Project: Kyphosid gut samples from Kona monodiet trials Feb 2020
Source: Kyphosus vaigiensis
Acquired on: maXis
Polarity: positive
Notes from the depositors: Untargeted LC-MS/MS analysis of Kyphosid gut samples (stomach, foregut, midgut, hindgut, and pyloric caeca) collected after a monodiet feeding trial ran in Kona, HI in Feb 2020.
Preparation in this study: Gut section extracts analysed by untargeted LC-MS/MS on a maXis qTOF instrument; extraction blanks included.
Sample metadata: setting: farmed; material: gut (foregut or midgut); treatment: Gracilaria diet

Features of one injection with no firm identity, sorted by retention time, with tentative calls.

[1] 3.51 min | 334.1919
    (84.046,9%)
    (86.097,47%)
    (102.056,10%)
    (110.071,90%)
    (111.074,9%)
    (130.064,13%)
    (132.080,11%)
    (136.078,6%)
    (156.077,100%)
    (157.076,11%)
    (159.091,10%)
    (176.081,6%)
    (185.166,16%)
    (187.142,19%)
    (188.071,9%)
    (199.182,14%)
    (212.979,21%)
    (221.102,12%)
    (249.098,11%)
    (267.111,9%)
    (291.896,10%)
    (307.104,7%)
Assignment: Small ions: 159.091 C10H11N2+, 157.076 C10H9N2+, 156.077 C6H10N3O2+, 110.071 C5H8N3+, 86.097 C5H12N+. Often a marker: 110.071 (histidine immonium), 86.097 (leucine or isoleucine immonium); isomers are possible.

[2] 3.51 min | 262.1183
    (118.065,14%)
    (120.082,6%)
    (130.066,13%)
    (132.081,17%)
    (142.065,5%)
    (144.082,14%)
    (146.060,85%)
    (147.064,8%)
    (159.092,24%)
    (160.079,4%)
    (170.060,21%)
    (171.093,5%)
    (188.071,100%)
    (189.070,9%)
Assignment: [M+H]+ of C13H15N3O3; probably Glycyl-tryptophan, NCC(=O)NC(Cc1c[nH]c2ccccc12)C(=O)O or a near isomer. Class: Carboxylic acids and derivatives. (p = 0.71).
Structure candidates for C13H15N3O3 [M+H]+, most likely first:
- Glycyl-tryptophan, NCC(=O)NC(Cc1c[nH]c2ccccc12)C(=O)O, p=0.71
- not listed, p=0.29
Peak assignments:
- 188.071 C11H10NO2+ loss of C2H6N2O
- 170.060 C11H8NO+ loss of C2H8N2O2
- 159.092 C10H11N2+
- 146.060 C9H8NO+
- 142.065 C10H8N+
- 132.081 C9H10N+
- 130.066 C9H8N+
- 120.082 C8H10N+
- 118.065 C8H8N+

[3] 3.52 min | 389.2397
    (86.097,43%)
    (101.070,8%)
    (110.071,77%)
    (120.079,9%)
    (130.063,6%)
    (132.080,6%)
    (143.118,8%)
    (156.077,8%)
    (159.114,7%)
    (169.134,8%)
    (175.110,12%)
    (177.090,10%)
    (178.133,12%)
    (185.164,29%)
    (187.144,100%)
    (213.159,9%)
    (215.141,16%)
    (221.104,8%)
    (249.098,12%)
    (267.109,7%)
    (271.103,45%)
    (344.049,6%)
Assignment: Ion C17H33N4O6+, likely [M+H]+ of C17H32N4O6; structure open. A better scan would help confirm this. (p = 0.92).
Peak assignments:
- 187.144 C9H19N2O2+
- 177.090 C9H11N3O+•
- 175.110 C10H13N3+•
- 169.134 C9H17N2O+
- 156.077 C6H10N3O2+
- 143.118 C7H15N2O+
- 132.080 C9H10N+
- 110.071 C5H8N3+
- 86.097 C5H12N+
